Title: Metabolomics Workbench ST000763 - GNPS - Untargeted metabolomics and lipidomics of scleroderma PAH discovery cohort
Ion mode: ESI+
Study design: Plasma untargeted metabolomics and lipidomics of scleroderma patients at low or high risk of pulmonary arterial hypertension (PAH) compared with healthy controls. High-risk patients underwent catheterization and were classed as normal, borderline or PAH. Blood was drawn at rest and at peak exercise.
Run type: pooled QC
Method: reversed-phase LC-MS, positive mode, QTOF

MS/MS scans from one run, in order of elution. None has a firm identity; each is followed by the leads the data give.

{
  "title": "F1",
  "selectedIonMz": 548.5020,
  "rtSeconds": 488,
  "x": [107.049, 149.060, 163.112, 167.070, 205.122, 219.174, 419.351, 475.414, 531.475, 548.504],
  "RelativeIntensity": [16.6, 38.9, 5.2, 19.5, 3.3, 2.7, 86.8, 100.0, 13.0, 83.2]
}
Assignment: Mass differences fit NH3 to 531.475. [M+NH4]+ of C35H62O3; probably Irganox 1076, CCCCCCCCCCCCCCCCCCOC(=O)CCc1cc(C(C)(C)C)c(O)c(C(C)(C)C)c1 or a near isomer. Likely class: Fatty Acyls.
Candidates for C35H62O3 [M+NH4]+, with the chance of each: Irganox 1076, CCCCCCCCCCCCCCCCCCOC(=O)CCc1cc(C(C)(C)C)c(O)c(C(C)(C)C)c1, p=0.39; octadecyl 3-(2,3-ditert-butyl-4-hydroxyphenyl)propanoate, CCCCCCCCCCCCCCCCCCOC(=O)CCc1ccc(O)c(C(C)(C)C)c1C(C)(C)C, p=0.03; not listed, p=0.58

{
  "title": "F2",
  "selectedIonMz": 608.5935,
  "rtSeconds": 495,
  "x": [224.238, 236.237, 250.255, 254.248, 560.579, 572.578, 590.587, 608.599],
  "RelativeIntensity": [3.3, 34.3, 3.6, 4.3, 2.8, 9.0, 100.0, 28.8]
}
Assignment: Mass differences fit H2O to 590.587. A weak lead: Cer 39:1;O2, C39H77NO3, [M+H]+.

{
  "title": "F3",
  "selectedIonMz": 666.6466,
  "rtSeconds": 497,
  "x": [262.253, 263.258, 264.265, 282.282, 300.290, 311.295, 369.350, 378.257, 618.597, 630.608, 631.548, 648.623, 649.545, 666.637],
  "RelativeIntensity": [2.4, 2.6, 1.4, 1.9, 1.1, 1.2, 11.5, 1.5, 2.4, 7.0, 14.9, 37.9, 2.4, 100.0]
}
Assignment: Likely inorganic or metal-containing ion. A better scan would help confirm this.

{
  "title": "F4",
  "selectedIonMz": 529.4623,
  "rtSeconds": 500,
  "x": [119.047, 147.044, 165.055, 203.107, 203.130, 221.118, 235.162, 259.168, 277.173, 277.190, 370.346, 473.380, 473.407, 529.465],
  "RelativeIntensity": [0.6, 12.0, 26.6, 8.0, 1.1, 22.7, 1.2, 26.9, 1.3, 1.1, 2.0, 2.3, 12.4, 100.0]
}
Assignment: Tentatively CCCCCCCCCCCCCCCCCCOC(=O)C=Cc1cc(C(C)(C)C)c(O)c(C(C)(C)C)c1 or a related isomer (C35H60O3, [M+H]+).
Candidates for C35H60O3 [M+H]+, with the chance of each: CCCCCCCCCCCCCCCCCCOC(=O)C=Cc1cc(C(C)(C)C)c(O)c(C(C)(C)C)c1, p=0.67; not listed, p=0.33

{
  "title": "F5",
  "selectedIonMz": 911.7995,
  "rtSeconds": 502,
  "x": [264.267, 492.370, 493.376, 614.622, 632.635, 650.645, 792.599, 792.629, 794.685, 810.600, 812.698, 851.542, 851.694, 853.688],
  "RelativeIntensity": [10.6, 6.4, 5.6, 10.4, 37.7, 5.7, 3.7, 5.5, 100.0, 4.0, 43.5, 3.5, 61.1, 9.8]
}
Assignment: A weak lead: HexCer 48:2;O2, C54H103NO8, [M+NH4]+.

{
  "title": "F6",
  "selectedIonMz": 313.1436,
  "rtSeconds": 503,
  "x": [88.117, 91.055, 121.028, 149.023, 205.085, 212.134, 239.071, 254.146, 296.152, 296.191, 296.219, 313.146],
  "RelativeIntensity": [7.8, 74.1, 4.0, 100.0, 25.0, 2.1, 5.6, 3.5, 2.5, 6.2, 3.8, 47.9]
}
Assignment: [M+H]+ of C19H20O4; probably Benzyl butyl phthalate, CCCCOC(=O)c1ccccc1C(=O)OCc1ccccc1 or a near isomer.
Candidates for C19H20O4 [M+H]+, with the chance of each: Benzyl butyl phthalate, CCCCOC(=O)c1ccccc1C(=O)OCc1ccccc1, p=0.45; not listed, p=0.55

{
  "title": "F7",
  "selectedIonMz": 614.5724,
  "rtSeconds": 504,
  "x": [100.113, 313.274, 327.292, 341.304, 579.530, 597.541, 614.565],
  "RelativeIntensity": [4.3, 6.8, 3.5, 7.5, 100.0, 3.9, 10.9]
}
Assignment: Composition C37H76NO5+; not identified further. A better scan would help confirm this.

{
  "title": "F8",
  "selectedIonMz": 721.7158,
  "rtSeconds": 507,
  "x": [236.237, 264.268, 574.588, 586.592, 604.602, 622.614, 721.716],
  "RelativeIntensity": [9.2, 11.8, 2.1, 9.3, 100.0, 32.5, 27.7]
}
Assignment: Candidate ion formulas, none certain: C46H93N2O3+ (79% of fragment height).

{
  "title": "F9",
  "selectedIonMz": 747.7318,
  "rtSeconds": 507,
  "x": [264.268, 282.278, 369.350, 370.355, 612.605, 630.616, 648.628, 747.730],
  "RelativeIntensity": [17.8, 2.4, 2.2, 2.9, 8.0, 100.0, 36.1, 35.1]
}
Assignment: A weak lead: Cer 48:3;O2, C48H91NO3, [M+NH4]+.

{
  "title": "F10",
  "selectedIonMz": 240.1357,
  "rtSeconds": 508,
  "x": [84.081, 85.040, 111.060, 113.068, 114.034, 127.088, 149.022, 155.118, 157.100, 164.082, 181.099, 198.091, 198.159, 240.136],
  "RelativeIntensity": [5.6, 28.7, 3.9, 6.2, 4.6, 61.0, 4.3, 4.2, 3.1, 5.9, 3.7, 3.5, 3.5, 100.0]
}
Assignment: Ion formula probably C11H18N3O3+.

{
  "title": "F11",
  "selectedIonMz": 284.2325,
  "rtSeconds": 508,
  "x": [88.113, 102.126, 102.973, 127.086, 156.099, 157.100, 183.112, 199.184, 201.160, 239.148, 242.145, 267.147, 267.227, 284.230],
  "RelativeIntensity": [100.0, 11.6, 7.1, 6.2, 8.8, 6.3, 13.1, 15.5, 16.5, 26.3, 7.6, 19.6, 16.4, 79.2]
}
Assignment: Small ions: 88.113 C5H14N+. Candidate ion formulas, none certain: C15H30N3O2+ (36% of fragment height).

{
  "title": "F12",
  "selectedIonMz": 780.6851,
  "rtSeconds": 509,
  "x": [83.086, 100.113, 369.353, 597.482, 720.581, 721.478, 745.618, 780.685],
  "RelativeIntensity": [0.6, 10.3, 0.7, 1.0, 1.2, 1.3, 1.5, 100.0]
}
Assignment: Small ions: 100.113 C6H14N+, 83.086 C6H11+.

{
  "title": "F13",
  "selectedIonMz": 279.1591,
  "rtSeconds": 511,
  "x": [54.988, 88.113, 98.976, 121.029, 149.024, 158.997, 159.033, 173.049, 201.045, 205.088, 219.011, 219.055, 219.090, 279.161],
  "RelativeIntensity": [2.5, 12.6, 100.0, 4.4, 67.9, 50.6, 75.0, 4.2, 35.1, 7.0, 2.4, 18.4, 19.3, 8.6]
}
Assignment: Probably not a sample metabolite as such: calcium adduct ion, CaC10H27N2O4+.

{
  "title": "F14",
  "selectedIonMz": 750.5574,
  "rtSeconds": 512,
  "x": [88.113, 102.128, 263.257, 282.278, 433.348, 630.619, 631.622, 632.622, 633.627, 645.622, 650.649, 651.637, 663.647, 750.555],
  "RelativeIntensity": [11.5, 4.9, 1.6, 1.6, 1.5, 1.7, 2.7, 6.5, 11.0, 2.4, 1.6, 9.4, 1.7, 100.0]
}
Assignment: Small ions: 102.128 C6H16N+.

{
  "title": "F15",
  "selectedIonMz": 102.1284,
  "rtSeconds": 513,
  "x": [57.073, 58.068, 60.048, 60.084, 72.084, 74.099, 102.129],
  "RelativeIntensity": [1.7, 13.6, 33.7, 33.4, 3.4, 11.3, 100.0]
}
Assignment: Ion formula probably C6H16N+.

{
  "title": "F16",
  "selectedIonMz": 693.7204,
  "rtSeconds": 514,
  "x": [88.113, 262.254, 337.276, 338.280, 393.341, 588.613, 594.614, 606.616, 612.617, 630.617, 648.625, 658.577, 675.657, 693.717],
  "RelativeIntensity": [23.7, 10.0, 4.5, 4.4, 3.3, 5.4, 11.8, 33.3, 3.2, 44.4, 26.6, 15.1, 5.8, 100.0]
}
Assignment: Likely inorganic or metal-containing ion. A better scan would help confirm this.

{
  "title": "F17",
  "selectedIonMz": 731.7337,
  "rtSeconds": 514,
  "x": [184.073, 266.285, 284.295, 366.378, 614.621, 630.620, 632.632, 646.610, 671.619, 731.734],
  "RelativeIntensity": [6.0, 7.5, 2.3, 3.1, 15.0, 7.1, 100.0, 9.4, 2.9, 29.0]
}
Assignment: Candidate ion formulas, none certain: C48H95N2O2+ (63% of fragment height).

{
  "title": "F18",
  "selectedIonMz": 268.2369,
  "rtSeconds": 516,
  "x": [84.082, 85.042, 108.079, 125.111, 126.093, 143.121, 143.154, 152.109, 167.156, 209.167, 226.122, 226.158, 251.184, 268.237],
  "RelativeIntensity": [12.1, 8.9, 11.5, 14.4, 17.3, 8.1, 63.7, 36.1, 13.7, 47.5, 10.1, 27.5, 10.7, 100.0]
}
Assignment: Small ions: 143.154 C8H19N2+.

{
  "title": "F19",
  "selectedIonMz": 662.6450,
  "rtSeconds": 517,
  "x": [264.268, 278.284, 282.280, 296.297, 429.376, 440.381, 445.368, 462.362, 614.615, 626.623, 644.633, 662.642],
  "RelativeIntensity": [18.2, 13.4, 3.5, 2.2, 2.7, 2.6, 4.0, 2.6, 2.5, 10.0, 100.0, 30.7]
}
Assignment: Mass differences fit 2 H2O to 626.623. A weak lead: Cer 43:2;O2, C43H83NO3, [M+H]+.

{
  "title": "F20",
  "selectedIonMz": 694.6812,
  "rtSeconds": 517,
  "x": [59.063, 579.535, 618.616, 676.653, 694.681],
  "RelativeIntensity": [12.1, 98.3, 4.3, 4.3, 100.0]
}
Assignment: Likely inorganic or metal-containing ion.

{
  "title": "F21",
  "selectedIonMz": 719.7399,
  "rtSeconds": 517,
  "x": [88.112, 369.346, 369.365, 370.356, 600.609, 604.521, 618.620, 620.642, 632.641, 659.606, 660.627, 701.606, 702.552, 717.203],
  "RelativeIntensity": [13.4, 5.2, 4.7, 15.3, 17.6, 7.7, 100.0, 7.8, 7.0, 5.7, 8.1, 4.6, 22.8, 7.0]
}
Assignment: Small ions: 88.112 C5H14N+. Candidate ion formulas, none certain: C47H95N2O2+ (36% of fragment height).

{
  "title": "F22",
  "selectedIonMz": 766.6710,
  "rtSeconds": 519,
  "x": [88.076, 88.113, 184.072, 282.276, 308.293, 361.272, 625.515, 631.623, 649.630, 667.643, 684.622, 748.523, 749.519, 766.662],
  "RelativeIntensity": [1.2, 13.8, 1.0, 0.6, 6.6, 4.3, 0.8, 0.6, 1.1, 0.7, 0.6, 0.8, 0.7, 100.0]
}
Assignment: Small ions: 88.113 C5H14N+, 88.076 C4H10NO+.

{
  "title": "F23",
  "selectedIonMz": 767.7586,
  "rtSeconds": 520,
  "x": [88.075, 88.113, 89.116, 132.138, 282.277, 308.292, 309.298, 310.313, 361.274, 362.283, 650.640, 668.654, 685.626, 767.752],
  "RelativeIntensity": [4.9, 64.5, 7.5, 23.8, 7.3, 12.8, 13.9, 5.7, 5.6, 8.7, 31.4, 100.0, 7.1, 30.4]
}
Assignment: Small ions: 132.138 C7H18NO+, 88.113 C5H14N+.

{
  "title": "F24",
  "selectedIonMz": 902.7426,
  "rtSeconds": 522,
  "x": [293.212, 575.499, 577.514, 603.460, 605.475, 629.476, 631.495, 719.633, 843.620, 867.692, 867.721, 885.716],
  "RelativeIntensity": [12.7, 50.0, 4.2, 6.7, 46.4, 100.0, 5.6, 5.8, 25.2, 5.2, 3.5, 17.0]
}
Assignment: Mass differences fit NH3 to 885.716. Ion formula probably C55H100NO8+.

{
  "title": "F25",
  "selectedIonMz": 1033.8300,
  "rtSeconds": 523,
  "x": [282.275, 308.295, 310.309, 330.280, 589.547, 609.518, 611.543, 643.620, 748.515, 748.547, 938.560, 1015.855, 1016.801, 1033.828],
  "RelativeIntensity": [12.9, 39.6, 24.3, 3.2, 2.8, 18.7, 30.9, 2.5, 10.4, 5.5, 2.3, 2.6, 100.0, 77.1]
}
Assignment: Ion formula probably C61H114N2O8P+.
Candidates for C61H110NO8P [M+NH4]+, with the chance of each: CCC=CCC=CCC=CCC=CCC=CCCCCCCCCCCCCCCCCCCCCCC(=O)OCC(O)COP(=O)(O)OCCNC(=O)CCCCCCCCCC=CCCCCCC, p=0.14; CCCCC=CCCCCCCCCCCCCOCC(COP(=O)(O)OCCNC(=O)CCCCCCCCCC=CCCCCCC)OC(=O)CCCC=CCC=CCC=CCC=CCCCCC, p=0.12; not listed, p=0.74

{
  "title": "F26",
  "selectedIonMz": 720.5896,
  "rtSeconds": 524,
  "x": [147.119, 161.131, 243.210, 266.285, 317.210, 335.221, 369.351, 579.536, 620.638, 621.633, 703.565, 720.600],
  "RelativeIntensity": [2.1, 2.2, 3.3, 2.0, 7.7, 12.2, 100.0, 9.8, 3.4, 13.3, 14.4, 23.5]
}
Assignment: Mass differences fit NH3 to 703.565. [M+NH4]+ of C47H74O4; best candidate, uncertain: CCCCCC(O)C=CC1C(=O)C=CC1CC=CCCCC(=O)OC1CCC2(C)C(=CCC3C2CCC2(C)C(C(C)CCCC(C)C)CCC32)C1. Likely class: Steroids and steroid derivatives.
Candidates for C47H74O4 [M+NH4]+, with the chance of each: CCCCCC(O)C=CC1C(=O)C=CC1CC=CCCCC(=O)OC1CCC2(C)C(=CCC3C2CCC2(C)C(C(C)CCCC(C)C)CCC32)C1, p=0.61; not listed, p=0.39

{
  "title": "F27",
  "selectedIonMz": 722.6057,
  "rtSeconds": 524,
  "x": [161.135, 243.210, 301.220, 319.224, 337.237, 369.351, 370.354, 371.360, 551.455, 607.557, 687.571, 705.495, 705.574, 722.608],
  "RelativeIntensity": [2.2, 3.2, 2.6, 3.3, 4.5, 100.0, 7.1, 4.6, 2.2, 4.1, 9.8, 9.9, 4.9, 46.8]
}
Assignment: Likely the lipid CE 20:4;O2 (C47H76O4, [M+NH4]+).

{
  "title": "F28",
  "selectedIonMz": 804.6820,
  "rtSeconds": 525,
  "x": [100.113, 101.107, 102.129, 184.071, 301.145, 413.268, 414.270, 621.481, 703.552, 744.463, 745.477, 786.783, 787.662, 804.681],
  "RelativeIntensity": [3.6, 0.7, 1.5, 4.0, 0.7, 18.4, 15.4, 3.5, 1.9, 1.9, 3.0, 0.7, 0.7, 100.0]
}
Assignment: Ion formula probably C46H95NO7P+. A better scan would help confirm this.

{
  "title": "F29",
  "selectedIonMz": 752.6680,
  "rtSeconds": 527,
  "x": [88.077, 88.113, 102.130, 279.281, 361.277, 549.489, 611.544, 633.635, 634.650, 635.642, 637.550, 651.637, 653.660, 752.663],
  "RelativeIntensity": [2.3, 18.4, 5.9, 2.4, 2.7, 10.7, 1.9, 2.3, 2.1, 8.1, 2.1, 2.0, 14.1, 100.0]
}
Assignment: Small ions: 88.077 C4H10NO+.
